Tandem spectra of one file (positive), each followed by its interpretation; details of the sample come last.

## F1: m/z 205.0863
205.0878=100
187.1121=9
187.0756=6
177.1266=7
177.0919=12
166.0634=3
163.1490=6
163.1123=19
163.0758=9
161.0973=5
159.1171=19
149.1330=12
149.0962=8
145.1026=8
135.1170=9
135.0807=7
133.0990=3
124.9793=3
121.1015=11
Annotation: Best ion formula, uncertain: C12H13O3+. This scan alone may not settle the call. Retention 288 s.

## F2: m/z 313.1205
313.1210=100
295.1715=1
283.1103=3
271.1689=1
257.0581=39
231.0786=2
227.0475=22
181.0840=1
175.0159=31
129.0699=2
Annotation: Formula candidates: C15H22O5P+ 0.63; C20H18NaO2+ 0.12; C16H22ClO4+ 0.10. If right, neutral C15H21O5P, [M+H]+. Assuming C15H22O5P+: fragment formulas: 283.1103 C14H20O4P+, 257.0581 C11H14O5P+, 231.0786 C10H16O4P+, 227.0475 C10H12O4P+, 175.0159 C6H8O4P+, 129.0699 C10H9+. Losses from the precursor: C4H8 to 257.0581. Retention 287 s.

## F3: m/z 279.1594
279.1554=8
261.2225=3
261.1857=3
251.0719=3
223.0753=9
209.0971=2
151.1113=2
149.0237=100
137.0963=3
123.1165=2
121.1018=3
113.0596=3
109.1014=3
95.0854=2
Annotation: Likely formula C16H22O4 ([M+H]+, ion C16H23O4+). Likely class: Benzene and substituted derivatives. (p = 0.96). Retention 284 s.
Peak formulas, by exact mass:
149.0237 C8H5O3+
Candidates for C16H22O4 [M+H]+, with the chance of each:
0.30 Dibutyl phthalate, CCCCOC(=O)c1ccccc1C(=O)OCCCC
0.07 Diisobutyl phthalate, CC(C)COC(=O)c1ccccc1C(=O)OCC(C)C
0.05 MEHP, CCCCC(CC)COC(=O)c1ccccc1C(=O)O
0.58 none of these

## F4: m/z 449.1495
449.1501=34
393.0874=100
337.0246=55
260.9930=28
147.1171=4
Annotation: Formula candidates: C19H31O8P2+ 0.42; C24H27NaO5P+ 0.10. Losses from the precursor: C4H8 to 393.0874. Retention 305 s.

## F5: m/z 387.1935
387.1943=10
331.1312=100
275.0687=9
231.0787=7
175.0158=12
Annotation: Formula candidates: C19H32O6P+ 0.57; C24H28NaO3+ 0.09. If right, neutral C19H31O6P, [M+H]+. Assuming C19H32O6P+: peaks explained: 331.1312 C15H24O6P+, 275.0687 C11H16O6P+, 231.0787 C10H16O4P+, 175.0158 C6H8O4P+. Losses from the precursor: C4H8 to 331.1312. Retention 283 s.

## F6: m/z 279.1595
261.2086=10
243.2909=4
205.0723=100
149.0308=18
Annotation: The ion is C16H23O4+. This scan alone may not settle the call. Much of the strong signal is not assigned to this ion. Retention 296 s.

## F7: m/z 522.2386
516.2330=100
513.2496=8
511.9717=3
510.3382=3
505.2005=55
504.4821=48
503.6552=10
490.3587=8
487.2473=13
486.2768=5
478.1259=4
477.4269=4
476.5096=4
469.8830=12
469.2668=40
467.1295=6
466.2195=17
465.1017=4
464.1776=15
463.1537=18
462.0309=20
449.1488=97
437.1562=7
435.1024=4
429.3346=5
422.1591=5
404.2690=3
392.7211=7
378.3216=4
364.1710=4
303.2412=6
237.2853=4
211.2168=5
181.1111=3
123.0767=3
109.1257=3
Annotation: Best ion formula, uncertain: C32H32N3O4+. This scan alone may not settle the call. Retention 294 s.

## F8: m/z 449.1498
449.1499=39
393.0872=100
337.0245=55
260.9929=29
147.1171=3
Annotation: Formula candidates: C19H31O8P2+ 0.31. Losses from the precursor: C4H8 to 393.0872. Retention 295 s.

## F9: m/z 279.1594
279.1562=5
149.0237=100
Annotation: [M+H]+ of C16H22O4; a weak lead is Dibutyl phthalate, CCCCOC(=O)c1ccccc1C(=O)OCCCC or something close to it. (p = 0.52). Retention 315 s.
Peak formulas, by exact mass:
149.0237 C8H5O3+
Candidates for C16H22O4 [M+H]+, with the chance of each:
0.52 Dibutyl phthalate, CCCCOC(=O)c1ccccc1C(=O)OCCCC
0.07 Diisobutyl phthalate, CC(C)COC(=O)c1ccccc1C(=O)OCC(C)C
0.05 MEHP, CCCCC(CC)COC(=O)c1ccccc1C(=O)O
0.36 none of these

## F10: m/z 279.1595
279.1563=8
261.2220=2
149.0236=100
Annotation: [M+H]+ of C16H22O4; a weak lead is Dibutyl phthalate, CCCCOC(=O)c1ccccc1C(=O)OCCCC or something close to it. (p = 0.52). Retention 296 s.
Peak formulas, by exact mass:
149.0236 C8H5O3+
279.1563 precursor
Candidates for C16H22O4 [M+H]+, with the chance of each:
0.52 Dibutyl phthalate, CCCCOC(=O)c1ccccc1C(=O)OCCCC
0.07 Diisobutyl phthalate, CC(C)COC(=O)c1ccccc1C(=O)OCC(C)C
0.05 MEHP, CCCCC(CC)COC(=O)c1ccccc1C(=O)O
0.36 none of these

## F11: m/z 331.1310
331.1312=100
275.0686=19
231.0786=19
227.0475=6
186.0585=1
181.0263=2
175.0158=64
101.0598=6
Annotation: Best ion formula, uncertain: C15H24O6P+. (p = 0.50). Retention 279 s.
Peak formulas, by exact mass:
101.0598 C5H9O2+
175.0158 C6H8O4P+
227.0475 C10H12O4P+
231.0786 C10H16O4P+
275.0686 C11H16O6P+
331.1312 precursor
Candidates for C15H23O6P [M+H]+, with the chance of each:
0.15 CCCCOP(=O)(OCC1(CO)COC1)Oc1ccccc1 (in silico)
0.85 none of these

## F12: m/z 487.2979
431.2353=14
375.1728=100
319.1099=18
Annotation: Tentatively CC(C)(C)c1cc2c(c(C(C)(C)C)c1)OP(=O)(O)Oc1c(cc(C(C)(C)C)cc1C(C)(C)C)C2 (C29H43O4P, [M+H]+). (p = 0.54). Retention 311 s.
Peak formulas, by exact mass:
319.1099 C17H20O4P+
375.1728 C21H28O4P+
431.2353 C25H36O4P+
Candidates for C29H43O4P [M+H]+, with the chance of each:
0.54 CC(C)(C)c1cc2c(c(C(C)(C)C)c1)OP(=O)(O)Oc1c(cc(C(C)(C)C)cc1C(C)(C)C)C2
0.04 CC(C)(C)c1ccc2c(C(C)(C)C)c1Cc1c(C(C)(C)C)ccc(c1C(C)(C)C)OP(=O)(O)O2
0.04 COP1(=O)Oc2c(cc(C(C)(C)C)cc2C(C)(C)C)-c2cc(C(C)(C)C)cc(C(C)(C)C)c2O1
0.04 CC(C)(C)c1cc2c(c(C(C)(C)C)c1)Cc1c(cc(C(C)(C)C)cc1C(C)(C)C)OP(=O)(O)O2
0.34 none of these

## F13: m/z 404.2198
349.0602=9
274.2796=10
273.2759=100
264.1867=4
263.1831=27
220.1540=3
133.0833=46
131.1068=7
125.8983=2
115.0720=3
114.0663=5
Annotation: Best ion formula, uncertain: C22H26N7O+. This scan alone may not settle the call. Retention 281 s.

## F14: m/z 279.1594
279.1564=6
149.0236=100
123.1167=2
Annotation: [M+H]+ of C16H22O4; a weak lead is Dibutyl phthalate, CCCCOC(=O)c1ccccc1C(=O)OCCCC or something close to it. Likely class: Benzene and substituted derivatives. (p = 0.52). Retention 305 s.
Peak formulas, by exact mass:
149.0236 C8H5O3+
279.1564 precursor
Candidates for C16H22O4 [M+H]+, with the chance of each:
0.52 Dibutyl phthalate, CCCCOC(=O)c1ccccc1C(=O)OCCCC
0.07 Diisobutyl phthalate, CC(C)COC(=O)c1ccccc1C(=O)OCC(C)C
0.05 MEHP, CCCCC(CC)COC(=O)c1ccccc1C(=O)O
0.36 none of these

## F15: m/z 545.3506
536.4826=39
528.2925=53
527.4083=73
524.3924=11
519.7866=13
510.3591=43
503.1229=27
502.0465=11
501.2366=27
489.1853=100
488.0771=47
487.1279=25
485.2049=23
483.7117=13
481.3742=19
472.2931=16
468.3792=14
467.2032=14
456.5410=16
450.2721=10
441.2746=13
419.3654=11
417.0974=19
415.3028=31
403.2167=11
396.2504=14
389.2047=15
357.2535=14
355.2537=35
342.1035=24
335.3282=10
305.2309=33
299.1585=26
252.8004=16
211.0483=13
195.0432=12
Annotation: Best ion formula, uncertain: C31H50N2O4P+. Another ion of the same compound would help confirm this. Much of the strong signal is not assigned to this ion. Retention 309 s.

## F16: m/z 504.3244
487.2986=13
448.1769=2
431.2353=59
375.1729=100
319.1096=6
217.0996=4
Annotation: Best ion formula, uncertain: C29H47NO4P+. (p = 0.59). Retention 309 s.
Peak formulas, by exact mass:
319.1096 C17H20O4P+
375.1729 C21H28O4P+
431.2353 C25H36O4P+
487.2986 C29H44O4P+
Candidates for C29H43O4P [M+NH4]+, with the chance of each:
0.47 CC(C)(C)c1cc2c(c(C(C)(C)C)c1)OP(=O)(O)Oc1c(cc(C(C)(C)C)cc1C(C)(C)C)C2
0.53 none of these

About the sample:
Acquired on: LTQ Velos ETD
Study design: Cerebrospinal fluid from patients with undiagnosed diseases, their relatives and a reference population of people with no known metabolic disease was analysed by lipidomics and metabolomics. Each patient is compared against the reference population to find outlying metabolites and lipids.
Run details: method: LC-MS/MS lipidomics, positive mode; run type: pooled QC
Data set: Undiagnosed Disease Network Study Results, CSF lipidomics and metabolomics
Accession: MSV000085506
